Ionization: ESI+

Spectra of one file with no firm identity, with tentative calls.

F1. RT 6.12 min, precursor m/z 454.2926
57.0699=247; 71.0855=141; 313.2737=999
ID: Composition C21H45NO7P+; not identified further. Estimated probability 0.99.
Peak assignments: 313.2737: C19H37O3+; 71.0855: C5H11+; 57.0699: C4H9+

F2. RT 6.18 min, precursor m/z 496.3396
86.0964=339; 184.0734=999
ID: Composition C24H51NO7P+; not identified further. Class: Glycerophospholipids. Estimated probability 1.00.
Peak assignments: 184.0734: C5H15NO4P+; 86.0964: C5H12N+

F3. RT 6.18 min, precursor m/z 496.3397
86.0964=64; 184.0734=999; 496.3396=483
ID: Composition C24H51NO7P+; not identified further. Estimated probability 1.00.
Peak assignments: 496.3396: precursor; 184.0734: C5H15NO4P+; 86.0964: C5H12N+

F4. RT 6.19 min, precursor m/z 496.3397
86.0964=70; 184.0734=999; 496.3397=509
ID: Composition C24H51NO7P+; not identified further. Class: Glycerophospholipids. Estimated probability 1.00.
Peak assignments: 496.3397: precursor; 184.0734: C5H15NO4P+; 86.0964: C5H12N+

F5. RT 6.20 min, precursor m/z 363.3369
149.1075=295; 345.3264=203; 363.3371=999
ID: Likely formula C23H42N2O ([M+H]+, ion C23H43N2O+). Estimated probability 0.95.
Peak assignments: 363.3371: precursor; 345.3264: C23H41N2+; 149.1075: C9H13N2+

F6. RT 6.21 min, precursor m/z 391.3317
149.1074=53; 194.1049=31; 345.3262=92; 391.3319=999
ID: Likely formula C24H42N2O2 ([M+H]+, ion C24H43N2O2+). Estimated probability 0.79.
Peak assignments: 391.3319: precursor; 345.3262: C23H41N2+; 194.1049: C10H14N2O2+•; 149.1074: C9H13N2+

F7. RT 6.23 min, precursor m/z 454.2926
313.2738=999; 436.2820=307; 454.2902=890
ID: Likely the lipid LPE 16:0 (C21H44NO7P, [M+H]+). This scan alone may not settle the call. Estimated probability 0.88.
Peak assignments: 454.2902: precursor; 436.2820: C21H43NO6P+; 313.2738: C19H37O3+

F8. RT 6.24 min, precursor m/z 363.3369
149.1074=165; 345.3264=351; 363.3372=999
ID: Likely formula C23H42N2O ([M+H]+, ion C23H43N2O+). Estimated probability 0.95.
Peak assignments: 363.3372: precursor; 345.3264: C23H41N2+; 149.1074: C9H13N2+

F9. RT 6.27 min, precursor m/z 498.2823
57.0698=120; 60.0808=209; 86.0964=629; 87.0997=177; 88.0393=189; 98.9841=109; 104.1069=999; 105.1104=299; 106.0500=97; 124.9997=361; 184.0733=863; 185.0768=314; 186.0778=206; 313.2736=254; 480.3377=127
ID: Tentatively the lipid LPS 16:0 (C22H44NO9P, [M+H]+). Estimated probability 0.69.
Peak assignments: 313.2736: C19H37O3+; 184.0733: C5H15NO4P+; 124.9997: C2H6O4P+; 106.0500: C3H8NO3+; 104.1069: C5H14NO+; 98.9841: H4O4P+; 88.0393: C3H6NO2+; 86.0964: C5H12N+; 60.0808: C3H10N+; 57.0698: C4H9+

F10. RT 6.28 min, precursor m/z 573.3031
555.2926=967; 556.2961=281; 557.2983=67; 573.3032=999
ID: Best ion formula, uncertain: C30H46NaO9+. Estimated probability 0.84.
Peak assignments: 573.3032: precursor; 555.2926: C30H44NaO8+

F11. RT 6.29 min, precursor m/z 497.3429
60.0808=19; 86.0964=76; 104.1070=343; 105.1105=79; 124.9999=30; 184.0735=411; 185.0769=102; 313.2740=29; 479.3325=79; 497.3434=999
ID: Composition C24H51NO7P+; not identified further. Class: Glycerophospholipids. The selected precursor is its M+1 isotope peak. Estimated probability 0.98.

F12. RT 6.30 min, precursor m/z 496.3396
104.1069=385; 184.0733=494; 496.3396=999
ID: Composition C24H51NO7P+; not identified further. Estimated probability 1.00.
Peak assignments: 496.3396: precursor; 184.0733: C5H15NO4P+; 104.1069: C5H14NO+

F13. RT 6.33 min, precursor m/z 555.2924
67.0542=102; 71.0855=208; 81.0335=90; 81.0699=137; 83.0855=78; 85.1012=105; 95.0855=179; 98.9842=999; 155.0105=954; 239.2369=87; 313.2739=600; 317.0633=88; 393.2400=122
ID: Tentatively the lipid LPI 16:0 (C25H49O12P, [M+H-H2O]+). Estimated probability 0.62.
Peak assignments: 393.2400: C19H38O6P+; 317.0633: C9H18O10P+; 313.2739: C19H37O3+; 239.2369: C16H31O+; 155.0105: C3H8O5P+; 98.9842: H4O4P+; 95.0855: C7H11+; 85.1012: C6H13+; 83.0855: C6H11+; 81.0699: C6H9+; 81.0335: C5H5O+; 71.0855: C5H11+; 67.0542: C5H7+

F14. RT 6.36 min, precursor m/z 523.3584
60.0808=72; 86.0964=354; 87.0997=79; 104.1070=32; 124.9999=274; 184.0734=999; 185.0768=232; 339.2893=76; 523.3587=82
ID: Composition C26H53NO7P+; not identified further. The selected precursor is its M+1 isotope peak. Estimated probability 0.98.

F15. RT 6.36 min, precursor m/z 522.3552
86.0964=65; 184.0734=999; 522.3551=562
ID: Composition C26H53NO7P+; not identified further. Class: Glycerophospholipids. Estimated probability 1.00.
Peak assignments: 522.3551: precursor; 184.0734: C5H15NO4P+; 86.0964: C5H12N+
